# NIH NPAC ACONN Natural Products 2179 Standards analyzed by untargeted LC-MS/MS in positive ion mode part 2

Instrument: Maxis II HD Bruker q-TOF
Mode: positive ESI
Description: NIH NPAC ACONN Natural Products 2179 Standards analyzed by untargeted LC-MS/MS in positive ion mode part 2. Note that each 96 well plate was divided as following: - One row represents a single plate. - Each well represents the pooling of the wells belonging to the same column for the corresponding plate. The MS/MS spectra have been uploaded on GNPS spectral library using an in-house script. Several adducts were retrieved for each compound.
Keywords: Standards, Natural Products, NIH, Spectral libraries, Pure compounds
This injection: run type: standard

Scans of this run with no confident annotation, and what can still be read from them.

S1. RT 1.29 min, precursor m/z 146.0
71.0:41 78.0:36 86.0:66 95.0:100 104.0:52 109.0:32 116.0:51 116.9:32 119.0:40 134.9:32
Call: Likely inorganic or metal-containing ion. A better scan would help confirm this.

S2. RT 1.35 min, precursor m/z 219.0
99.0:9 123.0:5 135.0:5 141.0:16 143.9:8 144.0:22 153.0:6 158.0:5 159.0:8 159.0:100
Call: Likely inorganic or metal-containing ion. A better scan would help confirm this.

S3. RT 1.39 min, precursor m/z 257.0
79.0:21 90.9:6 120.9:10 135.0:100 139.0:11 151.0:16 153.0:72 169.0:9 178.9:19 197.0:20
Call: Likely inorganic or metal-containing ion.

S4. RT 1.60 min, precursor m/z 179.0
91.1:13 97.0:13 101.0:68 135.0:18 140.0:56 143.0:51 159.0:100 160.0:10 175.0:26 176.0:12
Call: Ion formula probably C4H12NaO2S2+. A better scan would help confirm this.

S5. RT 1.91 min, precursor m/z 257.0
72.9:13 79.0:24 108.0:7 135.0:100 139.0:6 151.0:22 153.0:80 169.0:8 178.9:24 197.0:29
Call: Likely inorganic or metal-containing ion.

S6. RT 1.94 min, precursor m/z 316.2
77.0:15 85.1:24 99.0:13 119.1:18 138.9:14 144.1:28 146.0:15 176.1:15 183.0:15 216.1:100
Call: Peaks explained: 99.0 C5H7O2+, 85.1 C5H9O+. Ion formula probably C16H30NO5+.

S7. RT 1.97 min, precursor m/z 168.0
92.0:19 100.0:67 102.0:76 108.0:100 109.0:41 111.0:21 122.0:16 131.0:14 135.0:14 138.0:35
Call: Probably not a sample metabolite as such: magnesium adduct ion, MgC5H8N2OS+.

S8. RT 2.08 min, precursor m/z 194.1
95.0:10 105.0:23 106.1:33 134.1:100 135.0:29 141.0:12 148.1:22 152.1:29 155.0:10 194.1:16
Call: Main product ions: 135.0 C8H7O2+, 134.1 C8H8NO+, 106.1 C7H8N+. Ion C10H12NO3+, likely [M+H]+ of C10H11NO3; structure open.

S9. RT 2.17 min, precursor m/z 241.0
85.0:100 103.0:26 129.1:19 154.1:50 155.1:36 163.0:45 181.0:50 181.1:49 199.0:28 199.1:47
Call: Likely inorganic or metal-containing ion. A better scan would help confirm this.

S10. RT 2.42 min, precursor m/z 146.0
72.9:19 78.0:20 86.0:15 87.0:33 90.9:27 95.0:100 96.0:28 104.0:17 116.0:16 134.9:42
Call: Likely inorganic or metal-containing ion. A better scan would help confirm this.

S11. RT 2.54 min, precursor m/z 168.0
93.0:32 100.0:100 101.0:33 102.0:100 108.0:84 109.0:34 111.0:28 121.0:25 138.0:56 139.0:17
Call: Probably not a sample metabolite as such: magnesium adduct ion, MgC5H8N2OS+.

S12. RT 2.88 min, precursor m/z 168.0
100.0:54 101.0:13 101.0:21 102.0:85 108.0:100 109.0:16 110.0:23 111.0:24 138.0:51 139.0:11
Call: Probably not a sample metabolite as such: magnesium adduct ion, MgC5H8N2OS+.

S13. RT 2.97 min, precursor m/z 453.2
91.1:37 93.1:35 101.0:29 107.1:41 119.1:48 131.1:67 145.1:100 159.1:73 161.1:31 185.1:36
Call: Peaks explained: 159.1 C12H15+, 145.1 C11H13+, 131.1 C10H11+, 119.1 C9H11+. Ion formula probably C24H37O8+.

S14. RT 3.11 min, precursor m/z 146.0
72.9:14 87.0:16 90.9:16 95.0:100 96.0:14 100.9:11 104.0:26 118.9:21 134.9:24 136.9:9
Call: Likely inorganic or metal-containing ion.

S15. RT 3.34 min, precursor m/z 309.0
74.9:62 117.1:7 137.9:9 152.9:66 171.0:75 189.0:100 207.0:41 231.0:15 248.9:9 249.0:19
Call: Likely inorganic or metal-containing ion.

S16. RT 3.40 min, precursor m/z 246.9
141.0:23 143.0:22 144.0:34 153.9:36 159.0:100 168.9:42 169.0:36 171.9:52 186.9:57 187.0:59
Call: Likely inorganic or metal-containing ion. A better scan would help confirm this.

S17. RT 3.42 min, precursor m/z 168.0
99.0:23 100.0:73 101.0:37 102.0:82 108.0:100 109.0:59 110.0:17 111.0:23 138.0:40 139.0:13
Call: Probably not a sample metabolite as such: magnesium adduct ion, MgC5H8N2OS+.

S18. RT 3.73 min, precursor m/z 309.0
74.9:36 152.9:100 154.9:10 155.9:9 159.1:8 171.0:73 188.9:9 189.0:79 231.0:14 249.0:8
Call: Likely inorganic or metal-containing ion.

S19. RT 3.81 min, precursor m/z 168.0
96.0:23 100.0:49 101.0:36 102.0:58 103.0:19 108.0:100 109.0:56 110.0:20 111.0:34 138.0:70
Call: Probably not a sample metabolite as such: magnesium adduct ion, MgC5H8N2OS+.

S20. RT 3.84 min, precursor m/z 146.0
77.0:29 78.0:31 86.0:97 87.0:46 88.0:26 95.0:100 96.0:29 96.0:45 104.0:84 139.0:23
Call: Likely inorganic or metal-containing ion. A better scan would help confirm this.

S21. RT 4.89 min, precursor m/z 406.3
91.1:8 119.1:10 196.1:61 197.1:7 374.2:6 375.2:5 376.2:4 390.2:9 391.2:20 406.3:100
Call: Fragments: 390.2 C29H28N+, 196.1 C14H14N+, 119.1 C9H11+. [M+H]+ of C30H31N, probably diAMS, CC(C)(c1ccccc1)c1ccc(Nc2ccc(C(C)(C)c3ccccc3)cc2)cc1.
Ranked candidates for C30H31N [M+H]+: 0.79 diAMS, CC(C)(c1ccccc1)c1ccc(Nc2ccc(C(C)(C)c3ccccc3)cc2)cc1; 0.21 other

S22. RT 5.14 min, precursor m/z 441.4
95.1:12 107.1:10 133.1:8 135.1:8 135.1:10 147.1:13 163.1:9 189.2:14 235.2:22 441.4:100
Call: Assigned ions: 235.2 C15H23O2+, 189.2 C14H21+, 147.1 C11H15+, 95.1 C7H11+. Ion formula probably C30H49O2+.
Ranked candidates for C30H48O2 [M+H]+: 0.15 11-oxo-alpha-amyrin, CC1CCC2(C)CCC3(C)C(=CC(=O)C4C5(C)CCC(O)C(C)(C)C5CCC43C)C2C1C; 0.85 other

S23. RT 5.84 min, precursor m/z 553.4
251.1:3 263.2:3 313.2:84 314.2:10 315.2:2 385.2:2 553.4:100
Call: Ion formula probably C30H58NaO5S+.
Ranked candidates for C30H58O5S [M+Na]+: 0.37 Didodecyl 3,3'-sulphinylbispropionate, CCCCCCCCCCCCOC(=O)CC[S+]([O-])CCC(=O)OCCCCCCCCCCCC; 0.63 other

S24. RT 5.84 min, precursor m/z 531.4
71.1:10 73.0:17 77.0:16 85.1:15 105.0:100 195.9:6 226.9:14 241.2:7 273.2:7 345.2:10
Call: Fragment formulas: 105.0 C3H5O2S+, 73.0 C3H5O2+. Ion C30H59O5S+, likely [M+H]+ of C30H58O5S; structure open.
Ranked candidates for C30H58O5S [M+H]+: 0.30 Didodecyl 3,3'-sulphinylbispropionate, CCCCCCCCCCCCOC(=O)CC[S+]([O-])CCC(=O)OCCCCCCCCCCCC; 0.70 other

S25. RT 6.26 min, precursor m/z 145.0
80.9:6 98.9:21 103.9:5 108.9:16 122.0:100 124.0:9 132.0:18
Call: Ion formula probably C5H2N2NaS+. A better scan would help confirm this.

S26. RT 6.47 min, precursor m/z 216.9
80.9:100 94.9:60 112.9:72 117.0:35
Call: Ion formula probably C5H4Cl3O3+. A better scan would help confirm this.

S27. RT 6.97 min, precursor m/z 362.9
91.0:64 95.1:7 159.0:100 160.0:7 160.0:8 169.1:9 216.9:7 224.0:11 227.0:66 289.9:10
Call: Likely inorganic or metal-containing ion.

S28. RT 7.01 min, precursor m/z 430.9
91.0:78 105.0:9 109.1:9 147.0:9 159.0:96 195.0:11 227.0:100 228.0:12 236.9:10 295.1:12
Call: Likely inorganic or metal-containing ion.

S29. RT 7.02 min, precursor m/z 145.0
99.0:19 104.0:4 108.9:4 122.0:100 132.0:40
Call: Probably not a sample metabolite as such: chromium adduct ion, CrC2H7NO3+. A better scan would help confirm this.

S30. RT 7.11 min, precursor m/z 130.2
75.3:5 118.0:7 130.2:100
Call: Ion formula probably C8H20N+. A better scan would help confirm this.
